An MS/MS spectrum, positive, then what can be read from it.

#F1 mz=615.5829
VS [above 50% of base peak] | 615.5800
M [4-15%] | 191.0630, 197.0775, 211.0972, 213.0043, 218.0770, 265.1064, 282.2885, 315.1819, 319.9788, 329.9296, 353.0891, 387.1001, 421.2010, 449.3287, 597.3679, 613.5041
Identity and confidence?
Ion formula C38H76N2NaO2+; adduct and structure open. This ion alone may not settle the call. Elutes at 573 s.

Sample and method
Organism or sample type: Bacillus subtilis
MS platform: maXis
Strain: EA-CB0015
Genotype: morphotype S
Data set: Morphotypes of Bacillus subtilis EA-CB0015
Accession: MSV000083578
